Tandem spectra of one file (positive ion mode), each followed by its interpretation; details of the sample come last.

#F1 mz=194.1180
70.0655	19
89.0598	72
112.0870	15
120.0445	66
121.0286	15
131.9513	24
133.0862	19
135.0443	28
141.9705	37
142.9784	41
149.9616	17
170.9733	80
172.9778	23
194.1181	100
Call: The ion is C11H16NO2+. A better scan would help confirm this. Observed at 0.8 min.

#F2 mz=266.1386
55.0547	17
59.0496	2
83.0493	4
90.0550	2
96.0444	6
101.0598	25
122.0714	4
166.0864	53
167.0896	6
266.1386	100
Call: Ion formula probably C14H20NO4+. (p = 0.83). Observed at 0.7 min.
Peaks: 55.0547: C4H7+ | 59.0496: C3H7O+ | 83.0493: C5H7O+ | 90.0550: C3H8NO2+ | 96.0444: C5H6NO+ | 101.0598: C5H9O2+ | 166.0864: C9H12NO2+ | 266.1386: C14H20NO4+ (precursor)

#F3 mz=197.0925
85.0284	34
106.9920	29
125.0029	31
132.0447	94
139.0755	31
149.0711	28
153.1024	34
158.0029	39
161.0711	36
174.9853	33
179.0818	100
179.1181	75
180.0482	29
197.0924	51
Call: Losses from the precursor: H2O to 179.0818, 2 H2O to 161.0711, CO2 to 153.1024. Fragments with one fitting formula: 153.1024 C8H13N2O+, 139.0755 C8H11O2+, 85.0284 C4H5O2+. Observed at 0.9 min.

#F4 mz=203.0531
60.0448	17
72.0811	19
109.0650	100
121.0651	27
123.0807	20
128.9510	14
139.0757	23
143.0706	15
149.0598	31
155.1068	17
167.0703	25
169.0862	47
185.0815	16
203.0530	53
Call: Fragments with one fitting formula: 60.0448 C2H6NO+. Observed at 0.7 min.

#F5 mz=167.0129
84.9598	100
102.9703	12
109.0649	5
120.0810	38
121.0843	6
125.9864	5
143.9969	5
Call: Likely calcium adduct ion: CaC5H7N2O2+. (p = 0.86). Observed at 0.7 min.

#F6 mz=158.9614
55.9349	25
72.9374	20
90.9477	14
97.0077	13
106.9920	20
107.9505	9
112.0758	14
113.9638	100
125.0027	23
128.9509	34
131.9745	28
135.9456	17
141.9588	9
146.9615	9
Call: Likely inorganic or metal-containing ion. (p = 0.80). Observed at 0.8 min.

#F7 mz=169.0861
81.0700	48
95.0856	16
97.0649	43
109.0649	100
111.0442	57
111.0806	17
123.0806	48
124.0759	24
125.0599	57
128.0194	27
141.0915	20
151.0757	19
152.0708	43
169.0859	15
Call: Losses from the precursor: H2O to 151.0757, CO to 141.0915, CH2O2 to 123.0806, C2H4O2 to 109.0649. Fragments with one fitting formula: 151.0757 C9H11O2+, 141.0915 C8H13O2+, 125.0599 C7H9O2+, 124.0759 C7H10NO+, 123.0806 C8H11O+, 111.0806 C7H11O+, 111.0442 C6H7O2+, 109.0649 C7H9O+, 97.0649 C6H9O+, 95.0856 C7H11+, 81.0700 C6H9+. Observed at 0.9 min.

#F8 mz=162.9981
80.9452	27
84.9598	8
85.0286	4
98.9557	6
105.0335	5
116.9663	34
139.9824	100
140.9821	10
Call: Likely inorganic or metal-containing ion. (p = 0.80). Observed at 0.8 min.

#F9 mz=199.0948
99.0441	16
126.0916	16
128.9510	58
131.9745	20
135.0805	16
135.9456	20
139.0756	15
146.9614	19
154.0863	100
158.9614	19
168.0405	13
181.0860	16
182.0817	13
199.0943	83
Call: Ion formula probably C8H16NaO4+. Another ion of the same compound would help confirm this. Some main peaks are unassigned, so the spectrum may be mixed. Observed at 0.7 min.

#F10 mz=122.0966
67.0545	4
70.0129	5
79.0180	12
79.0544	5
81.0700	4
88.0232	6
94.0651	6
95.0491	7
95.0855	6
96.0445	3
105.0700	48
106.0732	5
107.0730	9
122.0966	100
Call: C8H12N+; most likely C8H11N as [M+H]+. No structure assigned. (p = 0.83). Observed at 0.7 min.
Possible structures for C8H11N [M+H]+ (probability): Phenethylamine, NCCc1ccccc1 (0.15) | 2,6-Xylidine, Cc1cccc(C)c1N (0.06) | something else (0.79)
Peaks: 67.0545: C5H7+ (loss of C3H5N) | 79.0544: C6H7+ (loss of C2H5N) | 81.0700: C6H9+ (loss of C2H3N) | 94.0651: C6H8N+ (loss of C2H4) | 95.0855: C7H11+ (loss of HCN) | 105.0700: C8H9+ (loss of NH3) | 122.0966: C8H12N+ (precursor)

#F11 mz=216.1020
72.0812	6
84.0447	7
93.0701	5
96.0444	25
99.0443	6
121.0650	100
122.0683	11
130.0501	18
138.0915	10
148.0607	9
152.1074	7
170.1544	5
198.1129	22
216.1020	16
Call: Ion formula probably C13H14NO2+. (p = 0.62). Observed at 0.8 min.
Peaks: 84.0447: C4H6NO+ | 93.0701: C7H9+ | 96.0444: C5H6NO+ | 99.0443: C5H7O2+ | 121.0650: C8H9O+ (loss of C5H5NO) | 216.1020: C13H14NO2+ (precursor)

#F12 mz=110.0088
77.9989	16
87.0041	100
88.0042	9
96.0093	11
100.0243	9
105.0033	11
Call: Likely magnesium adduct ion: MgC3H4NO2+. (p = 0.94). Observed at 0.7 min.

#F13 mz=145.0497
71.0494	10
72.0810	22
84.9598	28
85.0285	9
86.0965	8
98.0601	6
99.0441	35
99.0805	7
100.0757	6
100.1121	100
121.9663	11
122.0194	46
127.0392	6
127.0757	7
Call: The ion is C6H9O4+. Some main peaks are unassigned, so the spectrum may be mixed. Observed at 0.7 min.

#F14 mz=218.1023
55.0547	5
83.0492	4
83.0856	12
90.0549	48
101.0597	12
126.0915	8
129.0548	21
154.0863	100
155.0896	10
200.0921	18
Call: [M+H]+ of C9H15NO5; best candidate, uncertain: 4-(1-carboxyethylamino)-2,3-dimethyl-4-oxobutanoic acid, CC(NC(=O)C(C)C(C)C(=O)O)C(=O)O. Class: Carboxylic acids and derivatives. (p = 0.67). Observed at 0.9 min.
Possible structures for C9H15NO5 [M+H]+ (probability): 4-(1-carboxyethylamino)-2,3-dimethyl-4-oxobutanoic acid, CC(NC(=O)C(C)C(C)C(=O)O)C(=O)O (0.67) | 5-[[(1S)-1-carboxyethyl]amino]-4-methyl-5-oxopentanoic acid, CC(CCC(=O)O)C(=O)NC(C)C(=O)O (0.04) | something else (0.29)
Peaks: 55.0547: C4H7+ | 83.0492: C5H7O+ | 83.0856: C6H11+ | 90.0549: C3H8NO2+ | 101.0597: C5H9O2+ | 126.0915: C7H12NO+ (loss of C2H4O4) | 129.0548: C6H9O3+ (loss of C3H7NO2) | 154.0863: C8H12NO2+ (loss of CH2O2 + H2O) | 200.0921: C9H14NO4+ (loss of H2O)

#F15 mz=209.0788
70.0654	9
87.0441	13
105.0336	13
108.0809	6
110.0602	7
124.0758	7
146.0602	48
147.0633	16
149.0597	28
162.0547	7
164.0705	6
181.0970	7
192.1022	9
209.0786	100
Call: Fragments with one fitting formula: 87.0441 C4H7O2+, 70.0654 C4H8N+. Commonly read as 70.0654 (proline immonium), though other structures fit. Observed at 0.8 min.

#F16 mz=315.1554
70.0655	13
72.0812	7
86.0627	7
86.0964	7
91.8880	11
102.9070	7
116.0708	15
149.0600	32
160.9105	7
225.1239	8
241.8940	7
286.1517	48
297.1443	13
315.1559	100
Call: Ion formula probably C14H23N2O6+. A better scan would help confirm this. (p = 0.77). Observed at 0.7 min.
Peaks: 70.0655: C4H8N+ | 72.0812: C4H10N+ | 86.0964: C5H12N+ | 116.0708: C5H10NO2+ | 149.0600: C9H9O2+ | 225.1239: C11H17N2O3+ (loss of C3H6O3) | 286.1517: C13H22N2O5+• | 297.1443: C14H21N2O5+ (loss of H2O) | 315.1559: C14H23N2O6+ (precursor)

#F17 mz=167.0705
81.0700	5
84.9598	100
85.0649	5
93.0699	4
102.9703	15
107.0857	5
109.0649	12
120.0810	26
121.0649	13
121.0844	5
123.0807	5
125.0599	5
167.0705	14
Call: Losses from the precursor: CH2O2 to 121.0649. Fragments with one fitting formula: 123.0807 C8H11O+, 121.0649 C8H9O+, 109.0649 C7H9O+, 107.0857 C8H11+, 81.0700 C6H9+. Observed at 0.7 min.

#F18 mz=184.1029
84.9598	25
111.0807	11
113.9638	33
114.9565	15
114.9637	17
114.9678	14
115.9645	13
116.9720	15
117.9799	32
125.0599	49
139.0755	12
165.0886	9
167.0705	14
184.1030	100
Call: Unknown. Observed at 0.9 min.

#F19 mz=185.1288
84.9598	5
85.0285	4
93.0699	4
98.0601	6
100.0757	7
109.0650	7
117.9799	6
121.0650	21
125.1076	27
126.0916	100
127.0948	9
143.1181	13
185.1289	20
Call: C9H17N2O2+; most likely C9H16N2O2 as [M+H]+. No structure assigned. (p = 0.79). Observed at 0.7 min.
Possible structures for C9H16N2O2 [M+H]+ (probability): N-[3-(2-oxopyrrolidin-1-yl)propyl]acetamide, CC(=O)NCCCN1CCCC1=O (0.47) | something else (0.53)
Peaks: 85.0285: C4H5O2+ | 93.0699: C7H9+ (loss of C2H8N2O2) | 98.0601: C5H8NO+ (loss of C4H9NO) | 100.0757: C5H10NO+ (loss of C4H7NO) | 109.0650: C7H9O+ (loss of C2H8N2O) | 121.0650: C8H9O+ (loss of CH8N2O) | 125.1076: C7H13N2+ (loss of C2H4O2) | 126.0916: C7H12NO+ (loss of C2H5NO) | 143.1181: C7H15N2O+ (loss of C2H2O) | 185.1289: C9H17N2O2+ (precursor)

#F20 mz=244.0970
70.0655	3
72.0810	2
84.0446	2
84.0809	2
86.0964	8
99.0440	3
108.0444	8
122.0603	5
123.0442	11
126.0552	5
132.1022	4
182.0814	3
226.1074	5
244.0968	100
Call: Ion formula probably C14H14NO3+. Observed at 0.7 min.

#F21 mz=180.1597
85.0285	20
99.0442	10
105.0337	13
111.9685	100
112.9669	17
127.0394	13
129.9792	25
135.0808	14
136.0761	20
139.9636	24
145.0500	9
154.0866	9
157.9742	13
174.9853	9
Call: Likely inorganic or metal-containing ion. A better scan would help confirm this. (p = 0.78). Observed at 0.7 min.

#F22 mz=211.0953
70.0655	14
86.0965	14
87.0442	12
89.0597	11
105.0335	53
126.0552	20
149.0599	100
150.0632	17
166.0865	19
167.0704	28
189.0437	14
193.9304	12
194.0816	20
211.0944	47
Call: Fragments with one fitting formula: 166.0865 C9H12NO2+, 89.0597 C4H9O2+, 87.0442 C4H7O2+, 70.0655 C4H8N+. Observed at 0.8 min.

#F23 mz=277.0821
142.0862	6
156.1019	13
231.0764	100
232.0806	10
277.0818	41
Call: Ion formula probably C13H13N2O5+. A better scan would help confirm this. (p = 0.78). Observed at 0.8 min.
Peaks: 231.0764: C12H11N2O3+ (loss of CH2O2) | 277.0818: C13H13N2O5+ (precursor)

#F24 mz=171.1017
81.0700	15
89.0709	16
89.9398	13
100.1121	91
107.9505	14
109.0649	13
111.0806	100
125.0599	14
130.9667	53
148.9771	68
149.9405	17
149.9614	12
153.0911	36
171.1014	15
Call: C9H15O3+; most likely C9H14O3 as [M+H]+. No structure assigned. Some main peaks are unassigned, so the spectrum may be mixed. Observed at 0.7 min.

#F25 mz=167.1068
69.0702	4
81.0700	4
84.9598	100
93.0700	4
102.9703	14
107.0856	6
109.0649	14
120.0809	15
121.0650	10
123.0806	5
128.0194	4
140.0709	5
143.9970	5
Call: Fragments with one fitting formula: 123.0806 C8H11O+, 121.0650 C8H9O+, 120.0809 C8H10N+, 109.0649 C7H9O+, 107.0856 C8H11+. Commonly read as 120.0809 (phenylalanine immonium), though other structures fit. Observed at 0.8 min.

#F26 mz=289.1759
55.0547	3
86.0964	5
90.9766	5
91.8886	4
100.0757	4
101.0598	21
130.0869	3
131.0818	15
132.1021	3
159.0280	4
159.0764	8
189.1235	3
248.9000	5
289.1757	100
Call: Ion formula probably C13H25N2O5+. (p = 0.52). Observed at 0.8 min.
Peaks: 55.0547: C4H7+ | 86.0964: C5H12N+ | 100.0757: C5H10NO+ | 101.0598: C5H9O2+ | 130.0869: C6H12NO2+ | 131.0818: C5H11N2O2+ | 132.1021: C6H14NO2+ | 159.0280: C6H7O5+ | 159.0764: C6H11N2O3+ | 189.1235: C8H17N2O3+ | 289.1757: C13H25N2O5+ (precursor)

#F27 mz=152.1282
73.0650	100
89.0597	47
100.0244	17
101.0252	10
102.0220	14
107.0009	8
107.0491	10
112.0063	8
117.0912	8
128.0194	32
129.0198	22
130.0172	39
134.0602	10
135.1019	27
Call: [M+NH4]+ of C6H14O3; best candidate, uncertain: 2-(2-Ethoxyethoxy)ethanol, CCOCCOCCO. Class: Organooxygen compounds. (p = 0.69). Observed at 0.9 min.
Possible structures for C6H14O3 [M+NH4]+ (probability): 2-(2-Ethoxyethoxy)ethanol, CCOCCOCCO (0.69) | something else (0.31)
Peaks: 73.0650: C4H9O+ (loss of C2H9NO2) | 89.0597: C4H9O2+ (loss of C2H9NO) | 117.0912: C6H13O2+ (loss of H2O + NH3) | 135.1019: C6H15O3+ (loss of NH3)

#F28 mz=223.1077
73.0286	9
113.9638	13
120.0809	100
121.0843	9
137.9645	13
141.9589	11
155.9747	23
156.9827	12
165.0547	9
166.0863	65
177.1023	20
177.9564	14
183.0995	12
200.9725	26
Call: [M+H]+ of C11H14N2O3; probably Glycyl-phenylalanine, NCC(=O)NC(Cc1ccccc1)C(=O)O or a near isomer. Class: Carboxylic acids and derivatives. (p = 0.85). Observed at 0.9 min.
Possible structures for C11H14N2O3 [M+H]+ (probability): Glycyl-phenylalanine, NCC(=O)NC(Cc1ccccc1)C(=O)O (0.85) | something else (0.15)
Peaks: 73.0286: C3H5O2+ | 120.0809: C8H10N+ | 165.0547: C9H9O3+ (loss of C2H6N2) | 166.0863: C9H12NO2+ (loss of C2H3NO) | 177.1023: C10H13N2O+ (loss of CH2O2)

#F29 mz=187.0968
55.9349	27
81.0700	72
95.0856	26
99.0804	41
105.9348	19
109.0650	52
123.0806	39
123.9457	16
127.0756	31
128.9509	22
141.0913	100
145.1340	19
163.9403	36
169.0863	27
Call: Losses from the precursor: H2O to 169.0863, CH2O2 to 141.0913, C2H4O2 to 127.0756, CH2O2 + H2O to 123.0806. Fragments with one fitting formula: 169.0863 C9H13O3+, 141.0913 C8H13O2+, 127.0756 C7H11O2+, 123.0806 C8H11O+, 109.0650 C7H9O+, 99.0804 C6H11O+, 95.0856 C7H11+, 81.0700 C6H9+. Observed at 0.8 min.

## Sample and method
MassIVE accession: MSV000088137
